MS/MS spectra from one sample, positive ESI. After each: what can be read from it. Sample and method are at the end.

spec = Spectrum(id=1, selectedIonMz=287.2361, ms2=[(109.100, 18, "C8H13+"), (121.066, 19, "C8H9O+"), (133.102, 28, "C10H13+"), (135.080, 61, "C9H11O+"), (147.119, 18, "C11H15+"), (149.098, 19), (203.139, 18), (269.227, 17, "C20H29+ (loss of H2O)"), (285.222, 34), (287.235, 100, "C20H31O+ (precursor)")])
Call: Ion C20H31O+, likely [M+H]+ of C20H30O; structure open. It comes off at 495 s.

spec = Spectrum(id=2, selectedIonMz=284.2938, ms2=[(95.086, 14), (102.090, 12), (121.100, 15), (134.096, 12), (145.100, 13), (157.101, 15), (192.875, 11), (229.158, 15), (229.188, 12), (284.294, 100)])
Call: Best ion formula, uncertain: C18H38NO+. This scan alone may not settle the call. It comes off at 526 s.

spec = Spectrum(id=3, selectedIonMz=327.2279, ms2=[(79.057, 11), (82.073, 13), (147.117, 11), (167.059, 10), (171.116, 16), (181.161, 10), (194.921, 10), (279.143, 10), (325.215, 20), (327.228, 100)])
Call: Ion formula C20H32NaO2+; adduct and structure open. Another ion of the same compound would help confirm this. It comes off at 584 s.

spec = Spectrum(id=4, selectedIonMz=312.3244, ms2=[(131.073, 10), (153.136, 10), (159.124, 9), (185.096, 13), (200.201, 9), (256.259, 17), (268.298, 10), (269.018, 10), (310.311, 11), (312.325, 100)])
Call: Best ion formula, uncertain: C20H42NO+. This scan alone may not settle the call. It comes off at 570 s.

spec = Spectrum(id=5, selectedIonMz=384.3454, ms2=[(97.102, 25, "C7H13+"), (100.074, 22, "C5H10NO+"), (107.087, 32, "C8H11+"), (121.102, 23, "C9H13+"), (135.117, 35, "C10H15+"), (142.122, 32, "C8H16NO+"), (167.144, 21, "C11H19O+"), (303.300, 28), (338.342, 100, "C22H44NO+ (loss of CH2O2)"), (382.440, 69)])
Call: Best ion formula, uncertain: C23H46NO3+. It comes off at 526 s.

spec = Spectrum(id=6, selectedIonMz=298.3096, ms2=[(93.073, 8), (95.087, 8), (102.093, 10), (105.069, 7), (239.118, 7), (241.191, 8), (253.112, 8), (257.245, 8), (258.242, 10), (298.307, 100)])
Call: Best ion formula, uncertain: C19H40NO+. It comes off at 542 s.

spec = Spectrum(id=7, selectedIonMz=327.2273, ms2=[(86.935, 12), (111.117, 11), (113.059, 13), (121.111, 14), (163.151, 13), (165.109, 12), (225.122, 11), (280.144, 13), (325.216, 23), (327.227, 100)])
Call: Best ion formula, uncertain: C20H32NaO2+. Another ion of the same compound would help confirm this. It comes off at 551 s.

spec = Spectrum(id=8, selectedIonMz=287.2355, ms2=[(91.054, 23, "C7H7+"), (95.086, 22, "C7H11+"), (123.118, 26, "C9H15+"), (133.101, 22, "C10H13+"), (135.115, 33), (145.102, 26, "C11H13+"), (159.115, 24, "C12H15+"), (161.130, 23), (173.133, 23, "C13H17+"), (287.236, 100, "C20H31O+ (precursor)")])
Call: Ion formula C20H31O+; adduct and structure open. Class: Prenol lipids. It comes off at 521 s.
Structure candidates, most likely first: Agatholal, C=C1CCC2C(C)(C=O)CCCC2(C)C1CCC(C)=CCO as [M+H-H2O]+ 8%; Dextropimarinal, C=CC1(C)C=C2CCC3C(C)(C=O)CCCC3(C)C2CC1 as [M+H]+ 3%; Abietal, CC(C)C1=CC2=CCC3C(C)(C=O)CCCC3(C)C2CC1 as [M+H]+ 3%; something else 86%

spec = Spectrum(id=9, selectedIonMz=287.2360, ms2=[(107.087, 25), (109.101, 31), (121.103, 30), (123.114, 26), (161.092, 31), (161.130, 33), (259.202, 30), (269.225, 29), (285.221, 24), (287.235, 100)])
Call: Ion formula C20H31O+; adduct and structure open. It comes off at 581 s.

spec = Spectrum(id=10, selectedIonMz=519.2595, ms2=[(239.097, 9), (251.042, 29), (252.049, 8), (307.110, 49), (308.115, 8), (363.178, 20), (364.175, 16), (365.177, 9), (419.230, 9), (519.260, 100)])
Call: No confident formula. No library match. It comes off at 492 s.

spec = Spectrum(id=11, selectedIonMz=475.2962, ms2=[(147.116, 5, "C11H15+"), (175.016, 4), (251.047, 90), (252.049, 16), (307.108, 100, "C16H20O4P+"), (308.112, 20), (363.171, 91, "C20H28O4P+"), (364.175, 20), (365.178, 4), (419.233, 7, "C24H36O4P+ (loss of C4H8)")])
Call: Tentatively bis(2,4-ditert-butylphenyl) hydrogen phosphate, CC(C)(C)c1ccc(OP(=O)(O)Oc2ccc(C(C)(C)C)cc2C(C)(C)C)c(C(C)(C)C)c1 (C28H43O4P, [M+H]+). Class: Organic phosphoric acids and derivatives. It comes off at 486 s.
Structure candidates for C28H43O4P [M+H]+, most likely first: bis(2,4-ditert-butylphenyl) hydrogen phosphate, CC(C)(C)c1ccc(OP(=O)(O)Oc2ccc(C(C)(C)C)cc2C(C)(C)C)c(C(C)(C)C)c1 56%; something else 44%

spec = Spectrum(id=12, selectedIonMz=690.5021, ms2=[(137.130, 11), (190.897, 10), (220.211, 12), (311.253, 10), (313.276, 11), (393.290, 10), (413.264, 21, "C19H42O7P+"), (549.484, 100), (550.483, 23, "C34H64NO4+"), (551.499, 32)])
Call: Likely the lipid PE 32:1 (C37H72NO8P, [M+H]+). It comes off at 565 s.

spec = Spectrum(id=13, selectedIonMz=436.3400, ms2=[(107.091, 7), (120.083, 7), (149.023, 100, "C8H5O3+"), (177.125, 7), (191.000, 7), (195.135, 7), (269.096, 7), (296.255, 7), (305.238, 6), (393.292, 8)])
Call: Best ion formula, uncertain: C26H46NO4+. This scan alone may not settle the call. It comes off at 566 s.
Structure candidates for C26H42O4 [M+NH4]+, most likely first: Diisononyl phthalate, CC(C)CCCCCCOC(=O)c1ccccc1C(=O)OCCCCCCC(C)C 13%; Octyl decyl phthalate, CCCCCCCCCCOC(=O)c1ccccc1C(=O)OCCCCCCCC 5%; Dinonyl phthalate, CCCCCCCCCOC(=O)c1ccccc1C(=O)OCCCCCCCCC 5%; something else 77%

spec = Spectrum(id=14, selectedIonMz=718.5334, ms2=[(95.082, 13), (109.100, 10, "C8H13+"), (239.237, 7, "C16H31O+"), (265.251, 13, "C18H33O+"), (283.279, 7), (575.497, 27), (576.503, 13), (577.515, 100), (578.519, 47), (579.526, 18)])
Call: Ion formula C39H77NO8P+; adduct and structure open. Class: Glycerophospholipids. This scan alone may not settle the call. It comes off at 571 s.

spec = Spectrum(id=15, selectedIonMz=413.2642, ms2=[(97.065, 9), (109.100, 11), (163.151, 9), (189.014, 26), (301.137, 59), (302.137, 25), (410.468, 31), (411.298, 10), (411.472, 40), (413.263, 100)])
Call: Best ion formula, uncertain: C24H38NaO4+. Much of the strong signal is not assigned to this ion. It comes off at 567 s.

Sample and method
Source given for the study: environmental samples
Mass spectrometer: maXis
Preparation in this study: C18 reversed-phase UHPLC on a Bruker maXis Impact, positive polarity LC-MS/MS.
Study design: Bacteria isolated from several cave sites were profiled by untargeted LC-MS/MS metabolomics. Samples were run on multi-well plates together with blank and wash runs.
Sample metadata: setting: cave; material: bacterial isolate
Dataset: Cave Bacteria Metabolic Profiling
